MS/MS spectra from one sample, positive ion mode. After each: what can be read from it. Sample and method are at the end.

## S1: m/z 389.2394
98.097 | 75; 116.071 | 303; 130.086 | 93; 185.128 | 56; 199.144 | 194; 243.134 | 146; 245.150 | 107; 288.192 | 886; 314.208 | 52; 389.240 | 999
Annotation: Ranked ion formulas (unconfirmed): C17H33N4O6+, score 0.23. Small ions: 130.086 C6H12NO2+, 116.071 C5H10NO2+, 98.097 C6H12N+. Retention 259 s.

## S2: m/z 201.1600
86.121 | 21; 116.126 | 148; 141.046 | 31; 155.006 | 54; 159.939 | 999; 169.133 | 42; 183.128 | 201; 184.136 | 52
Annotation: Best ion formula, uncertain: C10H21N2O2+. A better scan would help confirm this. Some main peaks are unassigned, so the spectrum may be mixed. Retention 274 s.

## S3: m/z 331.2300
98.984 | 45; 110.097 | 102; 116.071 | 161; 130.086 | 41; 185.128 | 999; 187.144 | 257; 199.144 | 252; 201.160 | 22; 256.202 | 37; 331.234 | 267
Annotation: Small ions: 116.071 C5H10NO2+, 110.097 C7H12N+. Retention 277 s.

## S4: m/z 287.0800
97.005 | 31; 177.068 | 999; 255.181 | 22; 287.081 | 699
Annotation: Best ion formula, uncertain: C9H21O6P2+. Estimated probability 0.67. Retention 288 s.
Assigned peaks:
  m/z 177.068 C7H14O3P+ loss of C2H7O3P
  m/z 287.081 C9H21O6P2+ (precursor)
Possible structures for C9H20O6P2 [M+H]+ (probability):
  0.47 CCC1(COP(C)(=O)OC)COP(C)(=O)OC1
  0.53 none of these

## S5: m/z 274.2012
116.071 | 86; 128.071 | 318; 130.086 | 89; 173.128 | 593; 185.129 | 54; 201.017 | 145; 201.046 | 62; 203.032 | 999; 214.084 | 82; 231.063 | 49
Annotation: Small ions: 130.086 C6H12NO2+, 128.071 C6H10NO2+, 116.071 C5H10NO2+. Retention 295 s.

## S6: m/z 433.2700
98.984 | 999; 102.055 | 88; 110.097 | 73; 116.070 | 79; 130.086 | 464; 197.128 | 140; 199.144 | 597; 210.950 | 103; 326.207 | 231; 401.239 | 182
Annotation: Small ions: 130.086 C6H12NO2+, 116.070 C5H10NO2+, 110.097 C7H12N+, 102.055 C4H8NO2+. Retention 301 s.

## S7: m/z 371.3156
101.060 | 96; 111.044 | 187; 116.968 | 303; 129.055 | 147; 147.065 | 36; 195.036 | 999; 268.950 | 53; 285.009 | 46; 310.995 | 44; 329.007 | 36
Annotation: The ion is C22H43O4+. Some main peaks are unassigned, so the spectrum may be mixed. Retention 302 s.

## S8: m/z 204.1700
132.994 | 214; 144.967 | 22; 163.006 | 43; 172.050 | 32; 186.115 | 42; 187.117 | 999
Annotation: The ion is C9H22N3O2+. A better scan would help confirm this. Some main peaks are unassigned, so the spectrum may be mixed. Retention 312 s.

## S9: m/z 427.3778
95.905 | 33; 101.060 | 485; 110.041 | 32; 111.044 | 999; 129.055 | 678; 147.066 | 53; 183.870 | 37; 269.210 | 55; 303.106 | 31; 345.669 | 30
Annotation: Ion C26H51O4+, likely [M+H]+ of C26H50O4; structure open. Likely class: Fatty Acyls. Estimated probability 0.99. Retention 317 s.
Assigned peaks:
  m/z 101.060 C5H9O2+
  m/z 111.044 C6H7O2+
  m/z 129.055 C6H9O3+
Possible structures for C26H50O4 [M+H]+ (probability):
  0.21 bis(8-methylnonyl) hexanedioate, CC(C)CCCCCCCOC(=O)CCCCC(=O)OCCCCCCCC(C)C
  0.08 didecyl hexanedioate, CCCCCCCCCCOC(=O)CCCCC(=O)OCCCCCCCCCC
  0.03 bis(5-methyl-2-propan-2-ylhexyl) hexanedioate, CC(C)CCC(COC(=O)CCCCC(=O)OCC(CCC(C)C)C(C)C)C(C)C
  0.68 none of these

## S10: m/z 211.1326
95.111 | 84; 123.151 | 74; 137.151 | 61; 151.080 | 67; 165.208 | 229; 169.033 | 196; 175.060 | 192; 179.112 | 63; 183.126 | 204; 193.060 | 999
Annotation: The ion is C12H19O3+. A better scan would help confirm this. Some main peaks are unassigned, so the spectrum may be mixed. Retention 339 s.

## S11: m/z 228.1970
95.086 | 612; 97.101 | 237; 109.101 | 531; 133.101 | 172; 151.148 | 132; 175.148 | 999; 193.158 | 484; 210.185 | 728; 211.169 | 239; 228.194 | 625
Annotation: Small ions: 151.148 C11H19+, 109.101 C8H13+, 97.101 C7H13+, 95.086 C7H11+. Retention 344 s.

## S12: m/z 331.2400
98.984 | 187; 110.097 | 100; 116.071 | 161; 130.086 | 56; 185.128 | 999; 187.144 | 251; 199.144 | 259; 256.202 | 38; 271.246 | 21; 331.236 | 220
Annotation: Small ions: 130.086 C6H12NO2+, 116.071 C5H10NO2+, 110.097 C7H12N+. Retention 345 s.

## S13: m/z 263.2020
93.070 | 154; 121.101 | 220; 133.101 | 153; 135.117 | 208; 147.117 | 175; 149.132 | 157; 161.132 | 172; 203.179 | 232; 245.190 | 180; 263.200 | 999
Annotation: Small ions: 161.132 C12H17+, 149.132 C11H17+, 147.117 C11H15+, 135.117 C10H15+, 133.101 C10H13+, 121.101 C9H13+, 93.070 C7H9+. Retention 346 s.

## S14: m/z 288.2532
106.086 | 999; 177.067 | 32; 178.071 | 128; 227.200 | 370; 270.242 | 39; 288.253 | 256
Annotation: [M+H]+ of C16H33NO3; probably Lauryl diethanolamide, CCCCCCCCCCCC(=O)N(CCO)CCO or a near isomer. Likely class: Fatty Acyls. Estimated probability 0.83. Retention 362 s.
Assigned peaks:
  m/z 106.086 C4H12NO2+ loss of C12H22O
  m/z 227.200 C14H27O2+ loss of C2H7NO
  m/z 288.253 C16H34NO3+ (precursor)
Possible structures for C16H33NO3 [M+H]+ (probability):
  0.43 Lauryl diethanolamide, CCCCCCCCCCCC(=O)N(CCO)CCO
  0.57 none of these

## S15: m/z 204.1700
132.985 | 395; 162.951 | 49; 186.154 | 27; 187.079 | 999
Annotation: The ion is C9H22N3O2+. A better scan would help confirm this. Some main peaks are unassigned, so the spectrum may be mixed. Retention 371 s.

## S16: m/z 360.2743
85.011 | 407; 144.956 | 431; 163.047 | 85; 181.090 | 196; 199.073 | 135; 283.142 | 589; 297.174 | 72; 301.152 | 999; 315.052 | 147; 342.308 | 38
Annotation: The ion is C19H38NO5+. A better scan would help confirm this. Some main peaks are unassigned, so the spectrum may be mixed. Retention 378 s.

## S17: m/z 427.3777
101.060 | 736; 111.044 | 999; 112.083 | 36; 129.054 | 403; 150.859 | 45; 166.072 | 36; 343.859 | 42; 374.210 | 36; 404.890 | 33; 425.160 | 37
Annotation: Ion C26H51O4+, likely [M+H]+ of C26H50O4; structure open. Likely class: Fatty Acyls. Estimated probability 0.98. Retention 391 s.
Assigned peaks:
  m/z 101.060 C5H9O2+
  m/z 111.044 C6H7O2+
  m/z 129.054 C6H9O3+
Possible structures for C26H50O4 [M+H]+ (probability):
  0.21 bis(8-methylnonyl) hexanedioate, CC(C)CCCCCCCOC(=O)CCCCC(=O)OCCCCCCCC(C)C
  0.08 didecyl hexanedioate, CCCCCCCCCCOC(=O)CCCCC(=O)OCCCCCCCCCC
  0.03 bis(5-methyl-2-propan-2-ylhexyl) hexanedioate, CC(C)CCC(COC(=O)CCCCC(=O)OCC(CCC(C)C)C(C)C)C(C)C
  0.68 none of these

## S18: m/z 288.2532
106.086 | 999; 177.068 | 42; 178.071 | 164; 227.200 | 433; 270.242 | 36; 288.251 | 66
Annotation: [M+H]+ of C16H33NO3; probably Lauryl diethanolamide, CCCCCCCCCCCC(=O)N(CCO)CCO or a near isomer. Likely class: Fatty Acyls. Estimated probability 0.83. Retention 427 s.
Assigned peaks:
  m/z 106.086 C4H12NO2+ loss of C12H22O
  m/z 227.200 C14H27O2+ loss of C2H7NO
  m/z 288.251 C16H34NO3+ (precursor)
Possible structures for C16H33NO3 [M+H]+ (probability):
  0.43 Lauryl diethanolamide, CCCCCCCCCCCC(=O)N(CCO)CCO
  0.57 none of these

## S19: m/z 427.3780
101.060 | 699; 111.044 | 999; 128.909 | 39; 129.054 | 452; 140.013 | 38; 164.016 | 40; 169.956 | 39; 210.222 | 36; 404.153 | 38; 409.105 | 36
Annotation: Ion C26H51O4+, likely [M+H]+ of C26H50O4; structure open. Estimated probability 0.98. Retention 454 s.
Assigned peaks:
  m/z 101.060 C5H9O2+
  m/z 111.044 C6H7O2+
  m/z 129.054 C6H9O3+
Possible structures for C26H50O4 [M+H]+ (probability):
  0.21 bis(8-methylnonyl) hexanedioate, CC(C)CCCCCCCOC(=O)CCCCC(=O)OCCCCCCCC(C)C
  0.08 didecyl hexanedioate, CCCCCCCCCCOC(=O)CCCCC(=O)OCCCCCCCCCC
  0.03 bis(5-methyl-2-propan-2-ylhexyl) hexanedioate, CC(C)CCC(COC(=O)CCCCC(=O)OCC(CCC(C)C)C(C)C)C(C)C
  0.68 none of these

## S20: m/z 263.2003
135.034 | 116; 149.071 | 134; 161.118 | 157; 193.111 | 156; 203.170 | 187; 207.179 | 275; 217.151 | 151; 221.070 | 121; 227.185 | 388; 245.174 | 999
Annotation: The ion is C17H27O2+. A better scan would help confirm this. Some main peaks are unassigned, so the spectrum may be mixed. Retention 460 s.

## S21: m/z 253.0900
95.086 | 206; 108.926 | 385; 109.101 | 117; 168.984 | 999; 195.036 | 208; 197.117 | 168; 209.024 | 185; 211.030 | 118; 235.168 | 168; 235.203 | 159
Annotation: Small ions: 109.101 C8H13+, 95.086 C7H11+. Retention 471 s.

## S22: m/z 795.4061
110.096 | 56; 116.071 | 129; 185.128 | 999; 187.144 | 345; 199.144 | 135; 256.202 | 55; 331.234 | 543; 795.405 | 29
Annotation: Small ions: 116.071 C5H10NO2+, 110.096 C7H12N+. Retention 480 s.

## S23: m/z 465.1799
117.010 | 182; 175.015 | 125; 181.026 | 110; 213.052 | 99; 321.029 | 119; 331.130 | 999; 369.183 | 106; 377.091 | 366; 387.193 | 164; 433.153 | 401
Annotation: Ranked ion formulas (unconfirmed): C20H35O8P2+, score 0.53. Top candidate: [M+H]+ of C20H34O8P2. If C20H35O8P2+: fragments: 433.153 C19H31O7P2+, 377.091 C15H23O7P2+, 369.183 C19H30O5P+, 321.029 C11H15O7P2+, 181.026 C5H10O5P+, 175.015 C6H8O4P+. Losses from the precursor: CH4O to 433.153. Retention 490 s.

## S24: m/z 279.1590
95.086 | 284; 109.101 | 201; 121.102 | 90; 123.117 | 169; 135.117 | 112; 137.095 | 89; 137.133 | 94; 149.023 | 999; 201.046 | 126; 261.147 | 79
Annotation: Ion C16H23O4+, likely [M+H]+ of C16H22O4; structure open. Likely class: Benzene and substituted derivatives. Estimated probability 0.94. Retention 496 s.
Assigned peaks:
  m/z 95.086 C7H11+ loss of C9H12O4
  m/z 109.101 C8H13+ loss of C8H10O4
  m/z 121.102 C9H13+ loss of C7H10O4
  m/z 123.117 C9H15+ loss of C7H8O4
  m/z 135.117 C10H15+ loss of C6H8O4
  m/z 137.095 C9H13O+ loss of C7H10O3
  m/z 137.133 C10H17+ loss of C6H6O4
  m/z 149.023 C8H5O3+ loss of C8H18O
Possible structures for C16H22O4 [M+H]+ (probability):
  0.20 Dibutyl phthalate, CCCCOC(=O)c1ccccc1C(=O)OCCCC
  0.11 Diisobutyl phthalate, CC(C)COC(=O)c1ccccc1C(=O)OCC(C)C
  0.06 MEHP, CCCCC(CC)COC(=O)c1ccccc1C(=O)O
  0.04 Octyl hydrogen phthalate, CCCCCCCCOC(=O)c1ccccc1C(=O)O
  0.59 none of these

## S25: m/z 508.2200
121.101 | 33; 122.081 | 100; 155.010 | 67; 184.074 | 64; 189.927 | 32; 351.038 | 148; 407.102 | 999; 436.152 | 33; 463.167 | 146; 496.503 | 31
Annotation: Ranked ion formulas (unconfirmed): C29H31N3NaO4+, score 0.12. Small ions: 122.081 C4H12NO3+. Retention 508 s.

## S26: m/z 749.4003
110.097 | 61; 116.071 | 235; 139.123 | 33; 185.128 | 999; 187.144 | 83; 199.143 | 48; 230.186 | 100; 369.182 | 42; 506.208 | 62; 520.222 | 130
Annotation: Small ions: 116.071 C5H10NO2+, 110.097 C7H12N+. Retention 534 s.

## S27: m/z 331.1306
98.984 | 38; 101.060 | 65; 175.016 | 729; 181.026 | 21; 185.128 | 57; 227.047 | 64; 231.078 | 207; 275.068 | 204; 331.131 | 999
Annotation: Best ion formula, uncertain: C15H24O6P+. Estimated probability 0.50. Retention 545 s.
Assigned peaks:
  m/z 98.984 H4O4P+
  m/z 101.060 C5H9O2+
  m/z 175.016 C6H8O4P+ loss of C9H16O2
  m/z 227.047 C10H12O4P+ loss of C5H12O2
  m/z 231.078 C10H16O4P+ loss of C5H8O2
  m/z 275.068 C11H16O6P+ loss of C4H8
  m/z 331.131 C15H24O6P+ (precursor)
Possible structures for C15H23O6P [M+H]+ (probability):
  0.15 CCCCOP(=O)(OCC1(CO)COC1)Oc1ccccc1 (in silico)
  0.85 none of these

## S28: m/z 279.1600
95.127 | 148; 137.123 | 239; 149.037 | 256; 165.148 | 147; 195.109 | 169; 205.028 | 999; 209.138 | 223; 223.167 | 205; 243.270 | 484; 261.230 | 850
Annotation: The ion is C16H23O4+. A better scan would help confirm this. Some main peaks are unassigned, so the spectrum may be mixed. Retention 559 s.

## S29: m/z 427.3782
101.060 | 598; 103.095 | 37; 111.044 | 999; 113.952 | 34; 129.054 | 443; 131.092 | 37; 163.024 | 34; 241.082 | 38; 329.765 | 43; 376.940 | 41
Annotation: Ion C26H51O4+, likely [M+H]+ of C26H50O4; structure open. Likely class: Fatty Acyls. Estimated probability 0.98. Retention 561 s.
Assigned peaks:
  m/z 101.060 C5H9O2+
  m/z 111.044 C6H7O2+
  m/z 129.054 C6H9O3+
Possible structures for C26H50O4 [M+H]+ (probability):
  0.21 bis(8-methylnonyl) hexanedioate, CC(C)CCCCCCCOC(=O)CCCCC(=O)OCCCCCCCC(C)C
  0.08 didecyl hexanedioate, CCCCCCCCCCOC(=O)CCCCC(=O)OCCCCCCCCCC
  0.03 bis(5-methyl-2-propan-2-ylhexyl) hexanedioate, CC(C)CCC(COC(=O)CCCCC(=O)OCC(CCC(C)C)C(C)C)C(C)C
  0.68 none of these

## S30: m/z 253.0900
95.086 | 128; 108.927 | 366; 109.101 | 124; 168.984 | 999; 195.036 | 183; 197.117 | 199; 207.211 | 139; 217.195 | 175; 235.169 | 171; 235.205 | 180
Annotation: Small ions: 109.101 C8H13+, 95.086 C7H11+. Retention 567 s.

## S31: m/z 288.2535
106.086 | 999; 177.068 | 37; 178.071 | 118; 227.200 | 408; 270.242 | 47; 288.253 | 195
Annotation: [M+H]+ of C16H33NO3; probably Lauryl diethanolamide, CCCCCCCCCCCC(=O)N(CCO)CCO or a near isomer. Likely class: Fatty Acyls. Estimated probability 0.83. Retention 571 s.
Assigned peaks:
  m/z 106.086 C4H12NO2+ loss of C12H22O
  m/z 227.200 C14H27O2+ loss of C2H7NO
  m/z 270.242 C16H32NO2+ loss of H2O
  m/z 288.253 C16H34NO3+ (precursor)
Possible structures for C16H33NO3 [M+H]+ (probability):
  0.43 Lauryl diethanolamide, CCCCCCCCCCCC(=O)N(CCO)CCO
  0.57 none of these

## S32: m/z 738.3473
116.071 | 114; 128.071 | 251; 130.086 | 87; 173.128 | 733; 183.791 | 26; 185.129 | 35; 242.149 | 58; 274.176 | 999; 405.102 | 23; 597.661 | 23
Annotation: Small ions: 130.086 C6H12NO2+, 128.071 C6H10NO2+, 116.071 C5H10NO2+. Retention 580 s.

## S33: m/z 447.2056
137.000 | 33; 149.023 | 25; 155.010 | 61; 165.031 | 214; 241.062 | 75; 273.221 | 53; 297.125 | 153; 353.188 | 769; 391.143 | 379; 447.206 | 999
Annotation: Ranked ion formulas (unconfirmed): C21H37O6P2+, score 0.13. Losses from the precursor: C4H8 to 391.143. Retention 603 s.

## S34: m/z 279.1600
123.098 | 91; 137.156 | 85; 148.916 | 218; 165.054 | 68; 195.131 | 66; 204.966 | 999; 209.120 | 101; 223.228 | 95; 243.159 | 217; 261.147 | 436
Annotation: The ion is C16H23O4+. A better scan would help confirm this. Some main peaks are unassigned, so the spectrum may be mixed. Retention 623 s.

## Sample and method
Species: Mus musculus
Instrument: LTQ Orbitrap Velos
Preparation in this study: MPLEx chloroform/methanol extraction of homogenized lung; lipid (organic) phase analyzed by LC-MS/MS on LTQ Orbitrap Velos, positive mode.
This injection: method: lipidomics LC-MS/MS positive mode, LTQ Orbitrap Velos; material: lung; time: 2 days
Data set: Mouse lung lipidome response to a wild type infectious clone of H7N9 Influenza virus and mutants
